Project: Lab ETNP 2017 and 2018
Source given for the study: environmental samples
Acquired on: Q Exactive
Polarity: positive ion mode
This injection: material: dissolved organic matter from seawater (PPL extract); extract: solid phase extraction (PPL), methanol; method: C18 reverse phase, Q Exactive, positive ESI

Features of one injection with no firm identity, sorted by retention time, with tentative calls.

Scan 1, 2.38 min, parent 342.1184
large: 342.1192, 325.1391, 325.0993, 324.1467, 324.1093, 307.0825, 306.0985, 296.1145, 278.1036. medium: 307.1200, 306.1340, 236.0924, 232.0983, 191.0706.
Precursor loses H2O + NH3 to 307.0825, 2 H2O to 306.0985, CH2O2 + H2O to 278.1036. C15H20NO8+; most likely C15H19NO8 as [M+H]+. No structure assigned.

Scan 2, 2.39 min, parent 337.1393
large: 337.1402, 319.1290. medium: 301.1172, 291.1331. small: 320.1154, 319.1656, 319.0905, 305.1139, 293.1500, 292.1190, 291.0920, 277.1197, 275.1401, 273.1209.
Precursor loses H2O to 319.1290, 2 H2O to 301.1172, CO2 to 293.1500, CH2O2 to 291.1331. Fragment formulas: 319.1290 C16H19N2O5+, 291.1331 C15H19N2O4+, 275.1401 C15H19N2O3+. Ion formula probably C16H21N2O6+.

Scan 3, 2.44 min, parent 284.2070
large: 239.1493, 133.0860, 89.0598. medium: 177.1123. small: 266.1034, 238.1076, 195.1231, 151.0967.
Precursor loses C2H7N to 239.1493. Tentatively 3,6,9,12,15-Pentaoxaheptadecan-1-ol, CCOCCOCCOCCOCCOCCO (C12H26O6, [M+NH4]+). Likely class: Organooxygen compounds.
Possible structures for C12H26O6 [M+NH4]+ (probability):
  3,6,9,12,15-Pentaoxaheptadecan-1-ol, CCOCCOCCOCCOCCOCCO (54%)
  other (46%)

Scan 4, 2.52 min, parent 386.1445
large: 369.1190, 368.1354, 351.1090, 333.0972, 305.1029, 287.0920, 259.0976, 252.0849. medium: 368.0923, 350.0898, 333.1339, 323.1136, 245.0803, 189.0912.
Precursor loses NH3 to 369.1190. Composition C17H24NO9+; not identified further.

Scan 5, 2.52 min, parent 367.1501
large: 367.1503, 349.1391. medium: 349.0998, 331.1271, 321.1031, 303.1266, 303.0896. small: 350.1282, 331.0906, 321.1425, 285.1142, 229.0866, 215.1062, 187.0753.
Precursor loses H2O to 349.1391. Composition C17H23N2O7+; not identified further. A better scan would help confirm this.

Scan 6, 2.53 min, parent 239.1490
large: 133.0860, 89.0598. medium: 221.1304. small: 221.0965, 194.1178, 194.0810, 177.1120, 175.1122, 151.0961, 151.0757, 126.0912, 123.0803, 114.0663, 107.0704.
Ranked ion formulas (unconfirmed): C10H23O6+ (score 0.67, explains 59%). The first would be C10H22O6 as [M+H]+. Assuming C10H23O6+: fragment formulas: 133.0860 C6H13O3+, 107.0704 C4H11O3+, 89.0598 C4H9O2+. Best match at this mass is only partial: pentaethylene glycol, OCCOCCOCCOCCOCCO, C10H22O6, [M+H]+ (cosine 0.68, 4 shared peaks).

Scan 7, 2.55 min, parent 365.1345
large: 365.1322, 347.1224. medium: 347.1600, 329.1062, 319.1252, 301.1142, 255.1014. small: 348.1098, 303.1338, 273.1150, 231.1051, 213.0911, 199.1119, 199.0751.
Formula: undetermined. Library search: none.

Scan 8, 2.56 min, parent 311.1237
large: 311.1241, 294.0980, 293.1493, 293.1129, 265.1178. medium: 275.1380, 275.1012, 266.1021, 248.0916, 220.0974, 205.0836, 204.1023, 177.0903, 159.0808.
Precursor loses NH3 to 294.0980, H2O to 293.1129, CH3NO to 266.1021, CH2O2 to 265.1178. Fragment formulas: 294.0980 C14H16NO6+, 293.1129 C14H17N2O5+, 266.1021 C13H16NO5+, 265.1178 C13H17N2O4+, 248.0916 C13H14NO4+, 159.0808 C11H11O+. C14H19N2O6+; most likely C14H18N2O6 as [M+H]+. No structure assigned.

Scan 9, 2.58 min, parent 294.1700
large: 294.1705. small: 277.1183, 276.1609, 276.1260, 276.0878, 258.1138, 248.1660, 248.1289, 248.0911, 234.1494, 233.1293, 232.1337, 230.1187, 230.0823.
Precursor loses C2H6O to 248.1289, C2H4O2 to 234.1494. Assigned ions: 248.1289 C14H18NO3+, 234.1494 C14H20NO2+, 232.1337 C14H18NO2+. Ion formula probably C16H24NO4+.

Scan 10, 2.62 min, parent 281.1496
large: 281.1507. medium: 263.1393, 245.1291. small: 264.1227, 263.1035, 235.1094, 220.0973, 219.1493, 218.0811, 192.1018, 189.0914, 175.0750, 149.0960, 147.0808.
Precursor loses NH3 to 264.1227, H2O to 263.1393, 2 H2O to 245.1291. Fragments: 264.1227 C14H18NO4+, 263.1393 C14H19N2O3+, 245.1291 C14H17N2O2+, 219.1493 C13H19N2O+. Ion formula probably C14H21N2O4+.

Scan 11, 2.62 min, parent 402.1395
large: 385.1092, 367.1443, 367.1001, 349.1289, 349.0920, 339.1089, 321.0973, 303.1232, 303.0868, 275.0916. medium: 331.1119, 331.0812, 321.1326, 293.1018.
C17H24NO10+; most likely C17H20O10 as [M+NH4]+. No structure assigned.

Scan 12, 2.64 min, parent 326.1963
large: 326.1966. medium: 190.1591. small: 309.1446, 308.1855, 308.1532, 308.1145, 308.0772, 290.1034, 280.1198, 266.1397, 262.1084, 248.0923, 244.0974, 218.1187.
Probably not a sample metabolite as such: calcium adduct ion, CaC11H32N3O5+.

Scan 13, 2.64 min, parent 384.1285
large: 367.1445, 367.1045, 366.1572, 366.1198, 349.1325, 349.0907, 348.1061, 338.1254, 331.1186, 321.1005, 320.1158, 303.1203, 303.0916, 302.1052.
Precursor loses H2O + NH3 to 349.0907. Ion formula probably C17H22NO9+. A better scan would help confirm this.

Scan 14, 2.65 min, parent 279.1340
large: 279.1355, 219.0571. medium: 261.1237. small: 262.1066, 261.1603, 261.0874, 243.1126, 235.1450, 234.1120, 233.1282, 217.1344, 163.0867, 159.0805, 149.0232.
Precursor loses NH3 to 262.1066, H2O to 261.1237, CH3NO to 234.1120, CH2O2 to 233.1282. Composition C14H19N2O4+; not identified further. A better scan would help confirm this.

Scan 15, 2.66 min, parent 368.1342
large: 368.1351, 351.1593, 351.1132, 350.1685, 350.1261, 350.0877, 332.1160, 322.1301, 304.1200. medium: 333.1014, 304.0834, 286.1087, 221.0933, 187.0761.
Composition C17H22NO8+; not identified further.

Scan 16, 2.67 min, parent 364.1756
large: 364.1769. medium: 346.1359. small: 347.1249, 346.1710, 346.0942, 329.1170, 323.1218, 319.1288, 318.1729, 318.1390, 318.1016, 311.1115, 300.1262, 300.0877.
Ion formula probably C19H26NO6+.

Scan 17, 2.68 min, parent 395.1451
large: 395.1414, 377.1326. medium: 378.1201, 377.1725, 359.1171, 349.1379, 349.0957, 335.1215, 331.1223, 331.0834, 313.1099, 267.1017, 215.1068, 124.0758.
Fragments with one fitting formula: 124.0758 C7H10NO+. Formula: undetermined. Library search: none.

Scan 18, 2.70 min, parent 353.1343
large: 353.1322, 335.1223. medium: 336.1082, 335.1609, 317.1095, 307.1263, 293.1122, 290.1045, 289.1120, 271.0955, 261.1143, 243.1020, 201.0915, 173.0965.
Precursor loses NH3 to 336.1082, C2H4O2 to 293.1122. Formula: undetermined. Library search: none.

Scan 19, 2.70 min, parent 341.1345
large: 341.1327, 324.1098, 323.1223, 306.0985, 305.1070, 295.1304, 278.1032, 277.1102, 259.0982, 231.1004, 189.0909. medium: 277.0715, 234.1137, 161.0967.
Precursor loses H2O + NH3 to 306.0985. Composition C15H21N2O7+; not identified further. A better scan would help confirm this.

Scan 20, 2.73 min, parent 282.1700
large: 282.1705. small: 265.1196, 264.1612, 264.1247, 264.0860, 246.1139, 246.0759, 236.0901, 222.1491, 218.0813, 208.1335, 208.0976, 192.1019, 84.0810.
Precursor loses C2H4O2 to 222.1491. Assigned ions: 222.1491 C13H20NO2+, 208.0976 C11H14NO3+, 192.1019 C11H14NO2+. Ion formula probably C15H24NO4+.

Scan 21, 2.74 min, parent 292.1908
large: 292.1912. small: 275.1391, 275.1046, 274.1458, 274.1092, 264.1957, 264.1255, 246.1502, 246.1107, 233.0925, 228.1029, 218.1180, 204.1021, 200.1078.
Precursor loses CO to 264.1957, C2H6O to 246.1502. Ion formula probably C17H26NO3+. A better scan would help confirm this.

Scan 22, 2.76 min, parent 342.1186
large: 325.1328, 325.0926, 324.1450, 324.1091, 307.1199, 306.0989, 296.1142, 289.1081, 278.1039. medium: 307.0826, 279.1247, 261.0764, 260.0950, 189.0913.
Precursor loses NH3 to 325.0926, H2O to 324.1091, CH2O2 to 296.1142, CH2O2 + H2O to 278.1039. C15H20NO8+; most likely C15H19NO8 as [M+H]+. No structure assigned.

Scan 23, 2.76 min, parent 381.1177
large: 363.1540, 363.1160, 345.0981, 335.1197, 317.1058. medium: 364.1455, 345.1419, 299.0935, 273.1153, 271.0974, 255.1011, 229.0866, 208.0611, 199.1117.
Precursor loses HCl to 345.1419. Formula: undetermined. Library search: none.

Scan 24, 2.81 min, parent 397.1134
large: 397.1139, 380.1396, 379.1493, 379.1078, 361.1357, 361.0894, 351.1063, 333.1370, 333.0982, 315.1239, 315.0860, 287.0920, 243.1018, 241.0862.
Precursor loses CH2O2 + H2O to 333.0982. Ion formula probably C18H21O10+.

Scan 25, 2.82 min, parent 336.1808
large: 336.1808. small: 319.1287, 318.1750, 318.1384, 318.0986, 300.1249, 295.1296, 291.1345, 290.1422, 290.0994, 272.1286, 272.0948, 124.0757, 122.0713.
Ion formula probably C18H26NO5+. A better scan would help confirm this.

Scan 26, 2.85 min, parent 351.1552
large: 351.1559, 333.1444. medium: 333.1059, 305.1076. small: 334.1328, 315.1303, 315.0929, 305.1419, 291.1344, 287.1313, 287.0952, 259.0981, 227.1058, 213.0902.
Precursor loses H2O to 333.1444, C2H4O2 to 291.1344. Ion formula probably C17H23N2O6+. A better scan would help confirm this.
Possible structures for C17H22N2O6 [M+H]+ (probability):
  NC1C2C(CC(=O)O)OCC=C3CN4CCC1(C(=O)C(=O)O)C4CC32 (10%)
  other (90%)

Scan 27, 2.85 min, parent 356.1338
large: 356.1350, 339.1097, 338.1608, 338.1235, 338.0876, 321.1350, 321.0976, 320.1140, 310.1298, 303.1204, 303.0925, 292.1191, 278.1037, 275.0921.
Precursor loses H2O to 338.1235, H2O + NH3 to 321.0976. Ion formula probably C16H22NO8+.

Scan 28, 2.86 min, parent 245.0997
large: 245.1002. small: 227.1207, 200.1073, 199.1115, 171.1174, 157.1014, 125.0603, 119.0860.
Composition C9H18NaO6+; not identified further. Another ion of the same compound would help confirm this.

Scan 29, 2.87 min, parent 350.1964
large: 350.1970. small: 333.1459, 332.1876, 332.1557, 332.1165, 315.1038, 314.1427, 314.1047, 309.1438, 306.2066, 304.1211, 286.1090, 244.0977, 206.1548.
Likely metal adduct ion.
